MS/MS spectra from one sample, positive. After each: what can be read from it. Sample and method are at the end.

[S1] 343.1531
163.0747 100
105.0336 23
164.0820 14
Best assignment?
[M+H]+ of C20H22O5; best candidate, uncertain: Di(propylene glycol) dibenzoate, CC(COCC(C)OC(=O)c1ccccc1)OC(=O)c1ccccc1. Likely class: Benzene and substituted derivatives. Estimated probability 0.61. Retention time: 6.0 min.
Peaks:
  105.0336 = C7H5O+
  163.0747 = C10H11O2+
Possible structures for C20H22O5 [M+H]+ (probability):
  0.61 Di(propylene glycol) dibenzoate, CC(COCC(C)OC(=O)c1ccccc1)OC(=O)c1ccccc1
  0.11 2-(2-benzoyloxypropoxy)propyl benzoate, CC(COC(=O)c1ccccc1)OCC(C)OC(=O)c1ccccc1
  0.10 3-(3-benzoyloxypropoxy)propyl benzoate, O=C(OCCCOCCCOC(=O)c1ccccc1)c1ccccc1
  0.09 2-(1-benzoyloxypropan-2-yloxy)propyl benzoate, CC(COC(=O)c1ccccc1)OC(C)COC(=O)c1ccccc1
  0.09 other

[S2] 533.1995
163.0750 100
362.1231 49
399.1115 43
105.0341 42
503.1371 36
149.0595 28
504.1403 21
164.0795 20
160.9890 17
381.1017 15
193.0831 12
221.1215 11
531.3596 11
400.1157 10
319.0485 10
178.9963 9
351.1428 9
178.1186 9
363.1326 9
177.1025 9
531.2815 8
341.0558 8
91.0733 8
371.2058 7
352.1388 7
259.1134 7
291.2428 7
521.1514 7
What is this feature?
[M+H]+ of C26H25FN8O4; best candidate, uncertain: C#CCN(Cc1cc2c(=O)[nH]c(C)nc2cc1C)c1ccc(C(=O)NC(CCc2nn[nH]n2)C(=O)O)c(F)c1. This scan alone may not settle the call. Estimated probability 0.66. Retention time: 6.1 min.
Peaks:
  178.1186 = C6H16N3O3+
Possible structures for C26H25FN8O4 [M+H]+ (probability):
  0.66 C#CCN(Cc1cc2c(=O)[nH]c(C)nc2cc1C)c1ccc(C(=O)NC(CCc2nn[nH]n2)C(=O)O)c(F)c1
  0.34 other

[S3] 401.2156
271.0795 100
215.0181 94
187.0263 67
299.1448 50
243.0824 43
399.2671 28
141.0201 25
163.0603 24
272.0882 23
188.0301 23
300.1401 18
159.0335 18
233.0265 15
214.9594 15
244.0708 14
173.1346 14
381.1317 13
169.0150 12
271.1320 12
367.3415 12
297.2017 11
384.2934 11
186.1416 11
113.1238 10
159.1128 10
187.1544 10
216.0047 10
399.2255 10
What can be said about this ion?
Tentative composition C20H33O8+. This scan alone may not settle the call. Retention time: 6.3 min.

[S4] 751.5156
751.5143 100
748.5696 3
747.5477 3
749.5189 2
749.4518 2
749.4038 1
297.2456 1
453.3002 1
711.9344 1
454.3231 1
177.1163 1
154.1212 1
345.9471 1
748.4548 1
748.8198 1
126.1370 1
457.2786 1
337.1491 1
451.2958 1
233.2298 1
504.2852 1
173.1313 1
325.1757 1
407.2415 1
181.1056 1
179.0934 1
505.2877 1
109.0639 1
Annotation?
Tentative composition C37H76NaO13+. Another ion of the same compound would help confirm this. Retention time: 6.5 min.

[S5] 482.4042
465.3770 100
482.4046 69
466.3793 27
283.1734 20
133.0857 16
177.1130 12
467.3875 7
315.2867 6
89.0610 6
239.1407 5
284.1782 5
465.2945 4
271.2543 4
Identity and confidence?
Ion C25H56NO7+, likely [M+NH4]+ of C25H52O7; structure open. Estimated probability 0.87. Retention time: 6.6 min.
Peaks:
  283.1734 = C12H27O7+
  465.3770 = C25H53O7+ (loss of NH3)
  482.4046 = C25H56NO7+ precursor
Possible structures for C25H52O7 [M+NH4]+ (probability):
  0.33 CCCCCCCCCCCCCOCCOCCOCCOCCOCCOCCO
  0.15 CC(C)CCCCCCCCCCOCCOCCOCCOCCOCCOCCO
  0.52 other

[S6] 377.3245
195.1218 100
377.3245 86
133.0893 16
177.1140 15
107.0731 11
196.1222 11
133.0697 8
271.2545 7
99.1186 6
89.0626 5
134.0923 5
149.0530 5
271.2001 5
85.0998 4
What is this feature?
Ion C21H45O5+, likely [M+H]+ of C21H44O5; structure open. This scan alone may not settle the call. Estimated probability 0.88. Retention time: 6.6 min.
Peaks:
  85.0998 = C6H13+
  99.1186 = C7H15+
  195.1218 = C8H19O5+
  377.3245 = C21H45O5+ precursor
Possible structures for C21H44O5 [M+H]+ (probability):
  0.31 2-[2-[2-(2-tridecoxyethoxy)ethoxy]ethoxy]ethanol, CCCCCCCCCCCCCOCCOCCOCCOCCO
  0.04 1-[2-[2-[2-(2-pentoxyethoxy)ethoxy]ethoxy]ethoxy]octane, CCCCCCCCOCCOCCOCCOCCOCCCCC
  0.03 2-[2-[2-[2-(11-methyldodecoxy)ethoxy]ethoxy]ethoxy]ethanol, CC(C)CCCCCCCCCCOCCOCCOCCOCCO
  0.03 1-[2-[2-[2-(2-hexoxyethoxy)ethoxy]ethoxy]ethoxy]heptane, CCCCCCCOCCOCCOCCOCCOCCCCCC
  0.03 2-[2-[2-(2-tridecan-5-yloxyethoxy)ethoxy]ethoxy]ethanol, CCCCCCCCC(CCCC)OCCOCCOCCOCCO
  0.56 other

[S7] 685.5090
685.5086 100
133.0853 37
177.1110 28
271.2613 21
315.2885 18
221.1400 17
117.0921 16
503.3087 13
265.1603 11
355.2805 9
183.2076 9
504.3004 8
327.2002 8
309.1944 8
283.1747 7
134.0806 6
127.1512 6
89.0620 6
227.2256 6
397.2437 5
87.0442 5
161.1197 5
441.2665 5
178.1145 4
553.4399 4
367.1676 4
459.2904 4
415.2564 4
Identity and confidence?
Tentative composition C35H73O12+. Estimated probability 0.54. Retention time: 6.7 min.
Peaks:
  87.0442 = C4H7O2+
  117.0921 = C6H13O2+
  133.0853 = C6H13O3+
  177.1110 = C8H17O4+
  221.1400 = C10H21O5+
  265.1603 = C19H21O+
  271.2613 = C17H35O2+
  283.1747 = C12H27O7+
  309.1944 = C14H29O7+
  315.2885 = C19H39O3+
  327.2002 = C14H31O8+
  355.2805 = C21H39O4+
  397.2437 = C18H37O9+
  415.2564 = C18H39O10+
  441.2665 = C20H41O10+
  503.3087 = C22H47O12+
  685.5086 = C35H73O12+ precursor
Possible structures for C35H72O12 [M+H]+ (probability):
  0.41 CCCCCCCCCCCCCOCCOCCOCCOCCOCCOCCOCCOCCOCCOCCOCCO
  0.59 other

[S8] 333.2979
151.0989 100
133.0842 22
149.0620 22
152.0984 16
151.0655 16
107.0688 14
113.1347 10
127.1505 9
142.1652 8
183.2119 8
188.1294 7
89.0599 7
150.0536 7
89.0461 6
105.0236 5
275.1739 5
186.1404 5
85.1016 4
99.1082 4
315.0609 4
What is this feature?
Fragments with one fitting formula: 107.0688 C4H11O3+, 89.0599 C4H9O2+. Formula: undetermined. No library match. Retention time: 6.7 min.

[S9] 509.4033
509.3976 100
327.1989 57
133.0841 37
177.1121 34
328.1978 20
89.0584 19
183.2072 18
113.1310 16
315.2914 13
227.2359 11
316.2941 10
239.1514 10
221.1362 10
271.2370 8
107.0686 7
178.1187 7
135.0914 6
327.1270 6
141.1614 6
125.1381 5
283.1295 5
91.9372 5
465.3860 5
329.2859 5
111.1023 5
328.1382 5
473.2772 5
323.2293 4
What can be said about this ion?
Fragments with one fitting formula: 113.1310 C8H17+, 107.0686 C4H11O3+, 89.0584 C4H9O2+. Commonly read as 89.0584 (polyethylene glycol unit), though other structures fit. Formula: undetermined. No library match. Retention time: 6.7 min.

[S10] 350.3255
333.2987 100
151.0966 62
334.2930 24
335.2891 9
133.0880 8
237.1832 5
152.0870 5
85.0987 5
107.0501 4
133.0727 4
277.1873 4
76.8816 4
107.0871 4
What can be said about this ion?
Tentative composition C19H44NO4+. Estimated probability 0.77. Retention time: 6.8 min.
Peaks:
  107.0871 = C8H11+
  151.0966 = C6H15O4+
  333.2987 = C19H41O4+ (loss of NH3)
  334.2930 = C18H40NO4+ (loss of CH4)

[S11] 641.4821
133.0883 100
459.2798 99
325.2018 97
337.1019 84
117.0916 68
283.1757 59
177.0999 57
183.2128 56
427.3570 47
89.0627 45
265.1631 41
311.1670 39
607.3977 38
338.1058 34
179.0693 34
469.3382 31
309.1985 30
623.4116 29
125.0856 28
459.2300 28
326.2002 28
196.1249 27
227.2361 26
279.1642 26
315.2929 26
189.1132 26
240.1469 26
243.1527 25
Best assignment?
Tentative composition C33H69O11+. Retention time: 6.8 min.

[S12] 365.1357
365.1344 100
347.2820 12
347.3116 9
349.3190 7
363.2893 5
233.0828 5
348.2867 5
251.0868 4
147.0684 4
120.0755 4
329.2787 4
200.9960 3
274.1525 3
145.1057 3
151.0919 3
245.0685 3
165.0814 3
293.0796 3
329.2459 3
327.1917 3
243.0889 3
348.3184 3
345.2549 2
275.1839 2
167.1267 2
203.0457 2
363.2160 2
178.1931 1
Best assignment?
Tentative composition C20H22NaO5+. Another ion of the same compound would help confirm this. Retention time: 6.9 min.

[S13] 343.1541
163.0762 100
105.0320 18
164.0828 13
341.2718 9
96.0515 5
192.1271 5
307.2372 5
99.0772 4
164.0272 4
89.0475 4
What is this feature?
[M+H]+ of C20H22O5, probably Di(propylene glycol) dibenzoate, CC(COCC(C)OC(=O)c1ccccc1)OC(=O)c1ccccc1. This scan alone may not settle the call. Estimated probability 0.74. Retention time: 6.9 min.
Peaks:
  105.0320 = C7H5O+ benzoyl
  163.0762 = C10H11O2+
Possible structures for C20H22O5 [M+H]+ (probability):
  0.74 Di(propylene glycol) dibenzoate, CC(COCC(C)OC(=O)c1ccccc1)OC(=O)c1ccccc1
  0.08 2-(2-benzoyloxypropoxy)propyl benzoate, CC(COC(=O)c1ccccc1)OCC(C)OC(=O)c1ccccc1
  0.18 other

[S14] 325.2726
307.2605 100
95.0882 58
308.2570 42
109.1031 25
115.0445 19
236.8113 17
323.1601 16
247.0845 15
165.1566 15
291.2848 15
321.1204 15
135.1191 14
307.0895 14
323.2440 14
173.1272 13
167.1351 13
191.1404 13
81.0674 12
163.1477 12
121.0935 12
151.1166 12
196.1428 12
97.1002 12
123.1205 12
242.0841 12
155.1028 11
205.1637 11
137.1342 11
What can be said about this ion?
Mass differences fit H2S to 291.2848. Fragments with one fitting formula: 137.1342 C10H17+, 97.1002 C7H13+. Formula: undetermined. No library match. Retention time: 7.0 min.

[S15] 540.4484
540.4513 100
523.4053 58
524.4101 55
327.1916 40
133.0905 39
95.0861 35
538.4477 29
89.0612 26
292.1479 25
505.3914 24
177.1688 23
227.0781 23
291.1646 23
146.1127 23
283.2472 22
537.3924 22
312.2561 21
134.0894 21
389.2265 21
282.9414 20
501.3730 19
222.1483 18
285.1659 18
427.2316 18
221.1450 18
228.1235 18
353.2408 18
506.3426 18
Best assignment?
Tentative composition C28H62NO8+. This scan alone may not settle the call. Retention time: 7.0 min.

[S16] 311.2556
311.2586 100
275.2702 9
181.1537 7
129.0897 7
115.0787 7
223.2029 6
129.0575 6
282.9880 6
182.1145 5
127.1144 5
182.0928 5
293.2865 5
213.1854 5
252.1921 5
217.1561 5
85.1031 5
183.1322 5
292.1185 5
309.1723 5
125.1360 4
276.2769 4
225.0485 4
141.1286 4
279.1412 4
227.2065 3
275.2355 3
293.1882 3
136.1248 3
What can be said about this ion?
Tentative composition C19H35O3+. This scan alone may not settle the call. Retention time: 7.1 min.

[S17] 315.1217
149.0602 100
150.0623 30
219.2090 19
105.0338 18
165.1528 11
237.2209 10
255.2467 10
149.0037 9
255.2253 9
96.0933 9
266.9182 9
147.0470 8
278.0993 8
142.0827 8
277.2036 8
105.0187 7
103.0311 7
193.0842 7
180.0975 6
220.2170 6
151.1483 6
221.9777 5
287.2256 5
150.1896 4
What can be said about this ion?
Tentative composition C18H19O5+. Estimated probability 0.51. Retention time: 7.2 min.
Peaks:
  105.0187 = C3H5O4+
  105.0338 = C7H5O+
  149.0602 = C9H9O2+
  193.0842 = C11H13O3+
Possible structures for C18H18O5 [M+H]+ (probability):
  0.43 Diethylene glycol dibenzoate, O=C(OCCOCCOC(=O)c1ccccc1)c1ccccc1
  0.57 other

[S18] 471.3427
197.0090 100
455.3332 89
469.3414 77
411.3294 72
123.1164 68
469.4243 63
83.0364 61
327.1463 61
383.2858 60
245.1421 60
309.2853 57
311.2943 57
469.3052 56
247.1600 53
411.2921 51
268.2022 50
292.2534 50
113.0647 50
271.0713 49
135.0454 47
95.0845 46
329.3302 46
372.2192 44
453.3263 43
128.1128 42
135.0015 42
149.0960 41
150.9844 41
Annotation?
Tentative composition C30H47O4+. This scan alone may not settle the call. Retention time: 7.3 min.

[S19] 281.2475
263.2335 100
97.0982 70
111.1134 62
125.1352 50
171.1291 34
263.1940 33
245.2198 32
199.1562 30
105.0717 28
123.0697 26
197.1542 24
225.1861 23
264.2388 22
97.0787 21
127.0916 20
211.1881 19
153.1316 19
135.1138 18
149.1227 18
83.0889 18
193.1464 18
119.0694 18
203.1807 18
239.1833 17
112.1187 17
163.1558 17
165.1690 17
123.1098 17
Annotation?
Tentative composition C18H33O2+. Much of the strong signal is not assigned to this ion. Retention time: 7.3 min.

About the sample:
Species: Homo sapiens
Acquired on: maXis
Preparation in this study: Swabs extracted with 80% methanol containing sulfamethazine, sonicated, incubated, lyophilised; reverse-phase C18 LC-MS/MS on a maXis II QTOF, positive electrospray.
Material: skin swab
Extract: 80% methanol
Treatment: decomposition of donor body outdoors
Clinical group: deceased
Method: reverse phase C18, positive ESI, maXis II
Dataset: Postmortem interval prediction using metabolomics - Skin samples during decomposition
